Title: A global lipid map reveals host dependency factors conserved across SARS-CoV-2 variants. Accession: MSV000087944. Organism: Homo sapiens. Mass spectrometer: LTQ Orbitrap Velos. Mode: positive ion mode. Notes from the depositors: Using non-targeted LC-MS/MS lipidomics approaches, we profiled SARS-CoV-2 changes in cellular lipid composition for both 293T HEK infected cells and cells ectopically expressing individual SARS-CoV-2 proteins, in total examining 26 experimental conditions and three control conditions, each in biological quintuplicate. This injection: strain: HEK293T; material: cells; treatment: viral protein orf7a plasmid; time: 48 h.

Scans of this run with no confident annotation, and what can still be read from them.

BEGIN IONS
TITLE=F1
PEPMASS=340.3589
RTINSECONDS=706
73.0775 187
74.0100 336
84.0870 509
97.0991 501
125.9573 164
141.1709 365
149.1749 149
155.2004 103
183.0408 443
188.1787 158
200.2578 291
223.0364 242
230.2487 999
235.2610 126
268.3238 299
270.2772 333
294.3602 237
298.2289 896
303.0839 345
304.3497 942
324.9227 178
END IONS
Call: Ion formula probably C22H46NO+. Much of the strong signal is not assigned to this ion.

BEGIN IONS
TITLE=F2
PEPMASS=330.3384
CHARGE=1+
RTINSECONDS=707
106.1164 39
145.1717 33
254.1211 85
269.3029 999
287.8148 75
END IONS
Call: Ion formula probably C20H44NO2+. Much of the strong signal is not assigned to this ion.

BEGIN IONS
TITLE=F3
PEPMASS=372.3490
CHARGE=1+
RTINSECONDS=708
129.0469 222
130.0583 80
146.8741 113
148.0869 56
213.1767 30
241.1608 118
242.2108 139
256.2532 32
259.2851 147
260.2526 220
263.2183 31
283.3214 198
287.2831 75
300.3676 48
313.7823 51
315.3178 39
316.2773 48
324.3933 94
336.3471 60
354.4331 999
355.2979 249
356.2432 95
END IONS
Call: Ion formula probably C22H46NO3+. Much of the strong signal is not assigned to this ion.

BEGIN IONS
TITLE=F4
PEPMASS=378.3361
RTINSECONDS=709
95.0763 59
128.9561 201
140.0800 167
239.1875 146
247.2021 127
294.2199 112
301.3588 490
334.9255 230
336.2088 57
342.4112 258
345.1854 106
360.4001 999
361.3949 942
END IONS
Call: Ion formula probably C22H45NNaO2+. Another ion of the same compound would help confirm this. Much of the strong signal is not assigned to this ion.

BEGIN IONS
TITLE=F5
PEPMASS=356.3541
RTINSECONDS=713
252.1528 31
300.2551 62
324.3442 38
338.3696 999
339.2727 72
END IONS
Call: Ion formula C22H46NO2+; adduct and structure open. Much of the strong signal is not assigned to this ion.

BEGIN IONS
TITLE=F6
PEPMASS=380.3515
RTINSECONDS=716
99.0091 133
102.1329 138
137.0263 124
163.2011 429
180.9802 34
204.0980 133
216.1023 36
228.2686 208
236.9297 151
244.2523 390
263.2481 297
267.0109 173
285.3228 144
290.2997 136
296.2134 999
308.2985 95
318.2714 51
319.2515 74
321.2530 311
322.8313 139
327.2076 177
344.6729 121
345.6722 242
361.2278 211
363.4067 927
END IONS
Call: Ion formula probably C22H47NNaO2+. Another ion of the same compound would help confirm this. Much of the strong signal is not assigned to this ion.

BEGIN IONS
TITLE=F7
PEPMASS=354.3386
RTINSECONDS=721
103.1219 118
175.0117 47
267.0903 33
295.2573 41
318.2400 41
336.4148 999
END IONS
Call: Ion formula probably C22H44NO2+. Another ion of the same compound would help confirm this. Much of the strong signal is not assigned to this ion.

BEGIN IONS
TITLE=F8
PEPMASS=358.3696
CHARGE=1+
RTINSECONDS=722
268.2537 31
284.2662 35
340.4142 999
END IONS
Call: Ion formula C22H48NO2+; adduct and structure open. Much of the strong signal is not assigned to this ion.

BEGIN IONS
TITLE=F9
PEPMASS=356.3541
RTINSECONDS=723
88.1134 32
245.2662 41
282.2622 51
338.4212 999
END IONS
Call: Ion formula probably C22H46NO2+. Much of the strong signal is not assigned to this ion.

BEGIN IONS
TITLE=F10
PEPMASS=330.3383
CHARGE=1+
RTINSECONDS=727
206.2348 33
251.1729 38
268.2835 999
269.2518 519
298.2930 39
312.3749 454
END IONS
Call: Ion formula probably C20H44NO2+. Much of the strong signal is not assigned to this ion.

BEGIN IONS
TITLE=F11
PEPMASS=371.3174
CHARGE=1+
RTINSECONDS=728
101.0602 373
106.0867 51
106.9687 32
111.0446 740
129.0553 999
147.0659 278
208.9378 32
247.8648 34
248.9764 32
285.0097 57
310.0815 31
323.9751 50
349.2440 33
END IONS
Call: Likely Di(2-ethylhexyl) adipate, CCCCC(CC)COC(=O)CCCCC(=O)OCC(CC)CCCC (C22H42O4, [M+H]+).
Chance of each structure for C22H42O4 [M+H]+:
  Di(2-ethylhexyl) adipate, CCCCC(CC)COC(=O)CCCCC(=O)OCC(CC)CCCC (75%)
  Dioctyl adipate, CCCCCCCCOC(=O)CCCCC(=O)OCCCCCCCC (7%)
  other (18%)
Assigned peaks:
  101.0602 C5H9O2+
  111.0446 C6H7O2+
  129.0553 C6H9O3+
  147.0659 C6H11O4+

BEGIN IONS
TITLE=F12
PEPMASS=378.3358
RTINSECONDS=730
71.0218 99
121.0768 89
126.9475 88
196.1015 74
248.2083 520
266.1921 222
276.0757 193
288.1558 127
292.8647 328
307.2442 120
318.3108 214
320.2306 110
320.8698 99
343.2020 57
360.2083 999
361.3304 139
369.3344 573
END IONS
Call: Ion formula probably C22H45NNaO2+. Another ion of the same compound would help confirm this. Much of the strong signal is not assigned to this ion.

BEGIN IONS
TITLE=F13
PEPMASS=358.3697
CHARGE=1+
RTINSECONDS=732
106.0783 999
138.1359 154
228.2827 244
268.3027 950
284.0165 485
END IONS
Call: Ion formula C22H48NO2+; adduct and structure open. Much of the strong signal is not assigned to this ion.

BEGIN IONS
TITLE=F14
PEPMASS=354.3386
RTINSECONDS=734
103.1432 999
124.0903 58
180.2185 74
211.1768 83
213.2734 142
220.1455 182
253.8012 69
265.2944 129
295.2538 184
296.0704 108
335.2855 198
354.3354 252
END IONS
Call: Ion formula probably C22H44NO2+. A better scan would help confirm this. Much of the strong signal is not assigned to this ion.

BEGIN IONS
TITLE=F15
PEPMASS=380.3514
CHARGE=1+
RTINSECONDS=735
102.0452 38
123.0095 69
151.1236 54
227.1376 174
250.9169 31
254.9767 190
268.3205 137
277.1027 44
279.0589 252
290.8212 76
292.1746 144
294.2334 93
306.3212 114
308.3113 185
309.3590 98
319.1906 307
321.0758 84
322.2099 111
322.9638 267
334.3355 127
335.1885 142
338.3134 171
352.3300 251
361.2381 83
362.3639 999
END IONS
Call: Ion formula probably C22H47NNaO2+. Another ion of the same compound would help confirm this. Much of the strong signal is not assigned to this ion.

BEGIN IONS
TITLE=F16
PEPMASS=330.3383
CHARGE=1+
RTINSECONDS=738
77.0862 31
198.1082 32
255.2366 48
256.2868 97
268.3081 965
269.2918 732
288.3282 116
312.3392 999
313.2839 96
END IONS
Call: Ion formula probably C20H44NO2+. Much of the strong signal is not assigned to this ion.

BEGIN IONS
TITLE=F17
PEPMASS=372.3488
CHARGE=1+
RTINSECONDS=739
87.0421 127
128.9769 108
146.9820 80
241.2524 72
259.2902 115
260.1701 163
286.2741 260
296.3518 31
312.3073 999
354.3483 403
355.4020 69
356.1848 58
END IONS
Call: Ion formula probably C22H46NO3+. Much of the strong signal is not assigned to this ion.

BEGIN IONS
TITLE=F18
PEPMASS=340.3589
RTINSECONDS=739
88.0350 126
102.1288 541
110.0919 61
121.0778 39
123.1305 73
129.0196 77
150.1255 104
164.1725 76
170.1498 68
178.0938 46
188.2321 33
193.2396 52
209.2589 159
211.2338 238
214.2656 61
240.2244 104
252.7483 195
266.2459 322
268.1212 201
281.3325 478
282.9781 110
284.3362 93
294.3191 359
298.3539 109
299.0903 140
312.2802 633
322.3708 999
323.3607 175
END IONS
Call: Ion formula probably C22H46NO+. A better scan would help confirm this. Much of the strong signal is not assigned to this ion.

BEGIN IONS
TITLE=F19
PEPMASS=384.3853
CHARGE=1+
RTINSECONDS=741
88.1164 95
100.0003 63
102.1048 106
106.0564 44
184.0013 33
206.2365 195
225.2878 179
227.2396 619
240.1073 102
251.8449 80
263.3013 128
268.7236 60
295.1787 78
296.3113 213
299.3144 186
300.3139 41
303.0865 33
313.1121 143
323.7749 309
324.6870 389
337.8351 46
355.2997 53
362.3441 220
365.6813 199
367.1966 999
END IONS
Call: Ion formula probably C24H50NO2+. Much of the strong signal is not assigned to this ion.
